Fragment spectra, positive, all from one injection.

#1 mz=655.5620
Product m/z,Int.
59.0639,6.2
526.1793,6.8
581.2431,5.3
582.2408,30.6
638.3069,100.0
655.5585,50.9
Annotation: The ion is C38H75N2O6+. This ion alone may not settle the call. Some main peaks are unassigned, so the spectrum may be mixed. RT 3.0 min.

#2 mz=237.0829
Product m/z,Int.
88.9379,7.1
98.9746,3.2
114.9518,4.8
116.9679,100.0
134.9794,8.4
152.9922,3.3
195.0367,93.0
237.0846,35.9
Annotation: Probably not a sample metabolite as such: calcium adduct ion, CaC8H21O3S+. Confidence 0.93. RT 3.0 min.

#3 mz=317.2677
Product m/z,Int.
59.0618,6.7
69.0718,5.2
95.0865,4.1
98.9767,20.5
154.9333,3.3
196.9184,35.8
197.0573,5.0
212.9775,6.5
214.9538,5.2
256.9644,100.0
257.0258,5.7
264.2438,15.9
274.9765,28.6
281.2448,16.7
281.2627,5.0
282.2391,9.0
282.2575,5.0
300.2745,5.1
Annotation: Likely formula C18H36O4 ([M+H]+, ion C18H37O4+). Some main peaks are unassigned, so the spectrum may be mixed. RT 3.0 min.

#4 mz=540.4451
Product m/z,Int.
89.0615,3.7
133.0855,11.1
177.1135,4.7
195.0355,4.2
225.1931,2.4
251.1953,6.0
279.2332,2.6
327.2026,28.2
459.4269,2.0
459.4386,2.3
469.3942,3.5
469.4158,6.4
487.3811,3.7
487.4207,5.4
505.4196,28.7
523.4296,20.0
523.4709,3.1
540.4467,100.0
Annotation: Best ion formula, uncertain: C28H62NO8+. A better scan would help confirm this. RT 3.0 min.

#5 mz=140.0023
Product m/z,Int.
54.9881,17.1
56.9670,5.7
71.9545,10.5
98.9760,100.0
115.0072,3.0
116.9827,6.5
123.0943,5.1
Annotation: Likely inorganic or metal-containing ion. Confidence 0.80. RT 3.0 min.

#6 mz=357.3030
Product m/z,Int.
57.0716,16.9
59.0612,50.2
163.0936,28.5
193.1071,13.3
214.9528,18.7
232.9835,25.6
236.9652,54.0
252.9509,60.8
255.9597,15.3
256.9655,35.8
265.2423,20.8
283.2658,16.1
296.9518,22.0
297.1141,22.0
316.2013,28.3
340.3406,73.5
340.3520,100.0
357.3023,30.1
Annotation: By mass alone: 59.0612 C2H7N2+. RT 3.0 min.

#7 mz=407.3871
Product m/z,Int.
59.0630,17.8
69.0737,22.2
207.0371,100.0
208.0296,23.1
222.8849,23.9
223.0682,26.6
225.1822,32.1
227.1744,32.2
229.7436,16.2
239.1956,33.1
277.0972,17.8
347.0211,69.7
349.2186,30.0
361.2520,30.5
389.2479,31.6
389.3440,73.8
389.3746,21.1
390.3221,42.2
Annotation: Best ion formula, uncertain: C27H51O2+. Possibly formed in the source. RT 3.1 min.

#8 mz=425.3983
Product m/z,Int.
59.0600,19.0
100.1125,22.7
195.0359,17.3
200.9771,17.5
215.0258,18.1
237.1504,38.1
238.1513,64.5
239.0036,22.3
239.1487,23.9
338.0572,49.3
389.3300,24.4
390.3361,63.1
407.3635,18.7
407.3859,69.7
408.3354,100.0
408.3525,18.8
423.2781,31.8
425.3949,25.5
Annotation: Best ion formula, uncertain: C27H53O3+. RT 3.1 min.

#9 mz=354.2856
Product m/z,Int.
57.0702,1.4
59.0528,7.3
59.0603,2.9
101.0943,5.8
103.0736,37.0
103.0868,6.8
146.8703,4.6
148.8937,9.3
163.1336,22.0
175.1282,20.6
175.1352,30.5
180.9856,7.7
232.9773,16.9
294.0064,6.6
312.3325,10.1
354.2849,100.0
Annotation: Best ion formula, uncertain: C17H40NO6+. A better scan would help confirm this. RT 3.1 min.

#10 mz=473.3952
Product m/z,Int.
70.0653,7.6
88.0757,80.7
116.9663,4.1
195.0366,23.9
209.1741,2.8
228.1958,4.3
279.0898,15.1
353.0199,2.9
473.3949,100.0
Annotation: By mass alone: 88.0757 C4H10NO+, 70.0653 C4H8N+. Ranked ion formulas (unconfirmed): C26H53N2O5+ 0.12. RT 3.1 min.

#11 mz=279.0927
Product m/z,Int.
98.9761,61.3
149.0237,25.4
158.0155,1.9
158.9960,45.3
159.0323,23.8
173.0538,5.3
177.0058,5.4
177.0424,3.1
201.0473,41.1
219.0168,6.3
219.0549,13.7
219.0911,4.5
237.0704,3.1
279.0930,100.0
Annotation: The ion is C18H16OP+. Some main peaks are unassigned, so the spectrum may be mixed. RT 3.2 min.

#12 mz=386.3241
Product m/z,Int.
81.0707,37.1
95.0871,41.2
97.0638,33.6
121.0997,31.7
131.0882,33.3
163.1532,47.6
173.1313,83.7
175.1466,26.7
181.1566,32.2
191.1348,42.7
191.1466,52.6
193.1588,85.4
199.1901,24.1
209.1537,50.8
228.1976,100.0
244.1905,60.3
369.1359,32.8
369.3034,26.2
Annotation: By mass alone: 81.0707 C6H9+. RT 3.2 min.

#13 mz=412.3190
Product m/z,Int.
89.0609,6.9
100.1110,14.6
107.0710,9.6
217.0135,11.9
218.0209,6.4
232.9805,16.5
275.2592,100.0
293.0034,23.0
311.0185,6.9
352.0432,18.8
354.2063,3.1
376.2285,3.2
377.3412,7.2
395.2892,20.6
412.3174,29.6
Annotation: By mass alone: 107.0710 C4H11O3+, 89.0609 C4H9O2+. Ranked ion formulas (unconfirmed): C22H42N3O4+ 0.43. RT 3.2 min.

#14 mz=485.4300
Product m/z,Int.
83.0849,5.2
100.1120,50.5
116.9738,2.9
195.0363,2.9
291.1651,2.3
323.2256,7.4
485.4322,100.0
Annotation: Best ion formula, uncertain: C28H57N2O4+. Confidence 0.59. RT 3.2 min.
Annotated peaks: 485.4322 C28H57N2O4+ (precursor); 100.1120 C6H14N+; 83.0849 C6H11+

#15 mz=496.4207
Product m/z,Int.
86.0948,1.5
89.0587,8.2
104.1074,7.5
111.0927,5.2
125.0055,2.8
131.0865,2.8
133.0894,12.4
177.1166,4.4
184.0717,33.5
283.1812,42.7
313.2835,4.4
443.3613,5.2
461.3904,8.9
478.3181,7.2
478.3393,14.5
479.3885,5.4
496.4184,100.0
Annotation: By mass alone: 131.0865 C10H11+, 111.0927 C6H11N2+, 104.1074 C5H14NO+. Often a marker: 104.1074 (choline); isomers are possible. RT 3.2 min.

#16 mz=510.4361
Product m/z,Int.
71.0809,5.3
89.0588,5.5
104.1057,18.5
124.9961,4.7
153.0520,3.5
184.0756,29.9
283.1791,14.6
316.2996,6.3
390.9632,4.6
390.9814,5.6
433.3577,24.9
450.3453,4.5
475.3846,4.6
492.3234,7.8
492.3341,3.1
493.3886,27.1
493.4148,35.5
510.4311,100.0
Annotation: By mass alone: 89.0588 C4H9O2+. Often a marker: 89.0588 (polyethylene glycol unit); isomers are possible. RT 3.2 min.

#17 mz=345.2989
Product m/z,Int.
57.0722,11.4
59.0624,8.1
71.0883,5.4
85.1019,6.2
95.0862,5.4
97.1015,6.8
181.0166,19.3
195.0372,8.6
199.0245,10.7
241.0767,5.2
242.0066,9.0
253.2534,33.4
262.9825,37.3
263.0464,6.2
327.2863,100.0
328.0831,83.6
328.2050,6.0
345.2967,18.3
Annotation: The ion is C20H41O4+. A better scan would help confirm this. RT 3.2 min.

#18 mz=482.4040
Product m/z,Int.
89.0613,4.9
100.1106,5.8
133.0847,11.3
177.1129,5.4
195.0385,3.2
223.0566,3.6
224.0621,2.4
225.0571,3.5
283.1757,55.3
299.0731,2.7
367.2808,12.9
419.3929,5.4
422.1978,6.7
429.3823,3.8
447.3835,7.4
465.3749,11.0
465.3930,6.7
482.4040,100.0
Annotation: Best ion formula, uncertain: C25H56NO7+. A better scan would help confirm this. RT 3.2 min.

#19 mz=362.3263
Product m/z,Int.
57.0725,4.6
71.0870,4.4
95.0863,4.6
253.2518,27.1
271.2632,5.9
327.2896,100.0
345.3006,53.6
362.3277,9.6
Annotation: Probably MG 17:0, C20H40O4, as [M+NH4]+. Confidence 0.83. RT 3.2 min.
Annotated peaks: 362.3277 C20H44NO4+ (precursor); 345.3006 C20H41O4+ (loss of NH3); 327.2896 C20H39O3+ (loss of H2O + NH3); 271.2632 C17H35O2+ (loss of C3H9NO2); 253.2518 C17H33O+; 95.0863 C7H11+

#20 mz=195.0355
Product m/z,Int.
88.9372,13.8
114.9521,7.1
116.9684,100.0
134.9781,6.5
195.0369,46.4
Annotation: Likely inorganic or metal-containing ion. Confidence 0.80. RT 3.3 min.

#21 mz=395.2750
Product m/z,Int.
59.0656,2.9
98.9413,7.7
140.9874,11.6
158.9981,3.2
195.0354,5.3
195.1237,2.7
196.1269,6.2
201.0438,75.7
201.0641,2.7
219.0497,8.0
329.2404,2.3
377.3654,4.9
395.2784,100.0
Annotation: Best ion formula, uncertain: C21H40NaO5+. This ion alone may not settle the call. RT 3.3 min.

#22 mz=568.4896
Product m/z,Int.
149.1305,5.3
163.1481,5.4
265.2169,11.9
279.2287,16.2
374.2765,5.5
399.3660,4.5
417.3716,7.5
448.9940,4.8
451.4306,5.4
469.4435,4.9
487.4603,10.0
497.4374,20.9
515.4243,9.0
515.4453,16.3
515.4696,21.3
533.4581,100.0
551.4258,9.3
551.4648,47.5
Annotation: Best ion formula, uncertain: C34H66NO5+. Confidence 0.58. RT 3.3 min.
Annotated peaks: 551.4648 C34H63O5+ (loss of NH3); 533.4581 C34H61O4+ (loss of H2O + NH3); 515.4696 C31H63O5+ (loss of C3H3N); 515.4453 C34H59O3+ (loss of 2 H2O + NH3); 497.4374 C34H57O2+ (loss of H9NO3); 469.4435 C33H57O+ (loss of CH9NO4); 451.4306 C33H55+; 265.2169 C17H29O2+; 163.1481 C12H19+

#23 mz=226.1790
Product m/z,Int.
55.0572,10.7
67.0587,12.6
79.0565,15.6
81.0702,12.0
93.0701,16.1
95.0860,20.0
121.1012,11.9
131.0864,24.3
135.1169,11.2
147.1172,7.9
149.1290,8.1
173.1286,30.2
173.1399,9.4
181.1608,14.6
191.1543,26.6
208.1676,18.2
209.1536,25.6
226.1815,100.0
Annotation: The ion is C13H24NO2+. A better scan would help confirm this. RT 3.4 min.

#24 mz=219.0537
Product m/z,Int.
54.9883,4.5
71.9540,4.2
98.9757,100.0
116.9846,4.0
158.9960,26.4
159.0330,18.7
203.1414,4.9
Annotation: Likely metal adduct ion. Confidence 0.60. RT 3.4 min.

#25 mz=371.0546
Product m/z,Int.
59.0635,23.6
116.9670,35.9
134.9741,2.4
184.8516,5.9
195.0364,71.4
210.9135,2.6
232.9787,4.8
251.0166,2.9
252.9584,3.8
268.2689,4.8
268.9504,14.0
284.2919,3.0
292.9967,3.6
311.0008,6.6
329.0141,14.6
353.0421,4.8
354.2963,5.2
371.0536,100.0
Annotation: Likely metal adduct ion. A better scan would help confirm this. Confidence 0.73. RT 3.4 min.

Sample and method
Source: Homo sapiens
Method: positive mode QTOF
Material: fasted plasma
Clinical group: bipolar disorder (type I)
Study: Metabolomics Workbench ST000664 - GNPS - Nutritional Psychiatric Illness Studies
